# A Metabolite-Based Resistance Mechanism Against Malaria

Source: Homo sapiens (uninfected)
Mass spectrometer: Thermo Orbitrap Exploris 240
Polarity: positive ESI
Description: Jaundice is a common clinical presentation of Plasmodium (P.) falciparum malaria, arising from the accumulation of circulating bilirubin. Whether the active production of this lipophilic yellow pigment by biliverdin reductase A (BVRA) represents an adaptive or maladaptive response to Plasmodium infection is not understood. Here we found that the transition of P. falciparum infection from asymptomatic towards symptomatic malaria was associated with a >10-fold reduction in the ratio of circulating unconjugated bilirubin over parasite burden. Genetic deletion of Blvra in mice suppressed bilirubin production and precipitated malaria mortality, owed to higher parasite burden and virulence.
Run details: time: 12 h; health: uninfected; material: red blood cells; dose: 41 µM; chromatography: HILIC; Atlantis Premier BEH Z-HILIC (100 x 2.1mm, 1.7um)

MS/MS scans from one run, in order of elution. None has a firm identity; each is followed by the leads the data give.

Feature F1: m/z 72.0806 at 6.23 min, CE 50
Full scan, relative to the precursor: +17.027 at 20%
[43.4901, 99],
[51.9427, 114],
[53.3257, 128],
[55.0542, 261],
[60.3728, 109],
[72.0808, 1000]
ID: Composition C4H10N+; not identified further. A better scan would help confirm this.

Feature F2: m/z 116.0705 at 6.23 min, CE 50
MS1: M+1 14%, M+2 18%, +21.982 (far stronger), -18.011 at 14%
[70.0651, 1000] C4H8N+ pyrrolinium (proline/pyrrolidine immonium),
[70.6693, 86],
[99.3527, 92],
[107.9477, 83],
[116.0711, 323] precursor
ID: Likely Proline, O=C(O)C1CCCN1 (C5H9NO2, [M+H]+). A better scan would help confirm this.
Ranked candidates for C5H9NO2 [M+H]+: Proline, O=C(O)C1CCCN1, p=89%; something else, p=11%

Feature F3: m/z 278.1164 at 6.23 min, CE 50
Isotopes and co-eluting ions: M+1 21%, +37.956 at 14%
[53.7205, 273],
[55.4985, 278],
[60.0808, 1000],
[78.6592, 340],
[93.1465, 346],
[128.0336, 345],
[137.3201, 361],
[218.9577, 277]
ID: Best ion formula, uncertain: C10H20N3O4S+. A better scan would help confirm this. Much of the strong signal is not assigned to this ion.

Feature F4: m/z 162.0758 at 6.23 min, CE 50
[84.0445, 1000] C4H6NO+,
[116.0709, 417] C5H10NO2+,
[157.8816, 242]
ID: Ion C6H12NO4+, likely [M+H]+ of C6H11NO4; structure open. The spectrum may be mixed.
Ranked candidates for C6H11NO4 [M+H]+: Glutamic acid gamma methyl ester, COC(=O)CCC(N)C(=O)O, p=43%; methyl glutamate, COC(=O)C(N)CCC(=O)O, p=6%; 3-aminoadipic acid, NC(CCC(=O)O)CC(=O)O, p=6%; something else, p=45%

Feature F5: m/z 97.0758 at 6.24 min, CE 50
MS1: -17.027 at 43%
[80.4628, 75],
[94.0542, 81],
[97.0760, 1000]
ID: Composition C5H9N2+; not identified further. A better scan would help confirm this.

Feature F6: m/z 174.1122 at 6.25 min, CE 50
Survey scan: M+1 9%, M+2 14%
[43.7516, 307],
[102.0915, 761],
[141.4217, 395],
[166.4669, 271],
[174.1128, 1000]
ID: Composition C8H16NO3+; not identified further. A better scan would help confirm this.

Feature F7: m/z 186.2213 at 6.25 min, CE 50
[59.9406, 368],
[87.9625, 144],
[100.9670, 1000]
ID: Best ion formula, uncertain: C12H28N+. Much of the strong signal is not assigned to this ion. The spectrum may be mixed.

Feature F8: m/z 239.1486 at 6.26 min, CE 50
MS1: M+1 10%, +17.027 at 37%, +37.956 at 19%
[50.1384, 205],
[82.1399, 167],
[89.0595, 1000] C4H9O2+,
[123.0398, 191],
[123.5274, 173],
[168.6307, 168]
ID: Ion C10H23O6+, likely [M+H]+ of C10H22O6; structure open. A better scan would help confirm this.
Ranked candidates for C10H22O6 [M+H]+: pentaethylene glycol, OCCOCCOCCOCCOCCO, p=42%; something else, p=58%

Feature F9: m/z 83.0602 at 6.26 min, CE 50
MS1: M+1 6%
[42.0338, 1000] C2H4N+,
[83.0602, 268] precursor
ID: Composition C4H7N2+; not identified further. A better scan would help confirm this.

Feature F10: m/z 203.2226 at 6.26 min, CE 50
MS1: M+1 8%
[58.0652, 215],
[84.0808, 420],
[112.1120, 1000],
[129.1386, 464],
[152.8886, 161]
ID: Best structure, with high confidence: Spermine, NCCCNCCCCNCCCN (C10H26N4, [M+H]+). Much of the strong signal is not assigned to this ion.

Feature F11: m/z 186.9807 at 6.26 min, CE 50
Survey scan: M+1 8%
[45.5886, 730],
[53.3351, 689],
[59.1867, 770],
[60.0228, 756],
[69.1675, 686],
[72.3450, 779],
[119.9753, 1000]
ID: Likely inorganic or metal-containing ion. A better scan would help confirm this.

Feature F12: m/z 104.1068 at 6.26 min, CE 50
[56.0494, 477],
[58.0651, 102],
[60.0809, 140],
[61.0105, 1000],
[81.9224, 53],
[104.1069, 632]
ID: Composition C5H14NO+; not identified further. The spectrum may be mixed.

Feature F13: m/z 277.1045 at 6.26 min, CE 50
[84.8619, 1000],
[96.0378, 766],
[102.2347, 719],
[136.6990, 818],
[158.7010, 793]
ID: Best ion formula, uncertain: C10H22KO6+. Another ion of the same compound would help confirm this. Much of the strong signal is not assigned to this ion.

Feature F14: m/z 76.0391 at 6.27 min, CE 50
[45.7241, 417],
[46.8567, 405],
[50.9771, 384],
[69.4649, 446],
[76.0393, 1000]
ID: Best ion formula, uncertain: C2H6NO2+. A better scan would help confirm this. Much of the strong signal is not assigned to this ion.

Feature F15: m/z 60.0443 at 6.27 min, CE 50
[42.0337, 24] C2H4N+,
[43.0178, 347] C2H3O+,
[43.0290, 147],
[60.0443, 1000] precursor
ID: Composition C2H6NO+; not identified further. Class: Carboximidic acids and derivatives.

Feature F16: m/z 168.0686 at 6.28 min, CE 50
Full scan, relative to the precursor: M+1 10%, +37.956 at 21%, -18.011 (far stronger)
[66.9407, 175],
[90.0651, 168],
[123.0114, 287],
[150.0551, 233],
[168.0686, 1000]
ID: Composition C5H14NO3S+; not identified further. A better scan would help confirm this.

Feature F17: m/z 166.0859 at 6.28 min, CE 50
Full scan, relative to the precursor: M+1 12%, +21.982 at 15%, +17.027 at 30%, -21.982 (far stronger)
[120.0809, 1000] C8H10N+,
[136.0228, 231]
ID: Ion C9H12NO2+, likely [M+H]+ of C9H11NO2; structure open. A better scan would help confirm this.
Ranked candidates for C9H11NO2 [M+H]+: Phenylalanine, NC(Cc1ccccc1)C(=O)O, p=13%; something else, p=87%

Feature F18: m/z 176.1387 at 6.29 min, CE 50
[45.0334, 1000] C2H5O+,
[55.0177, 182] C3H3O+,
[58.0651, 761] C3H8N+,
[59.0729, 159],
[60.0807, 278] C3H10N+,
[85.0282, 54] C4H5O2+,
[87.0439, 85] C4H7O2+,
[100.1119, 771] C6H14N+,
[117.0547, 119],
[144.1018, 494]
ID: Best ion formula, uncertain: C7H18N3O2+. A better scan would help confirm this. The spectrum may be mixed.

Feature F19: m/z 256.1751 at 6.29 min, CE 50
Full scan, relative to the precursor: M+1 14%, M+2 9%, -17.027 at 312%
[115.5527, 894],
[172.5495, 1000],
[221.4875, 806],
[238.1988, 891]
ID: Composition C10H26NO6+; not identified further. Another ion of the same compound would help confirm this. Much of the strong signal is not assigned to this ion.
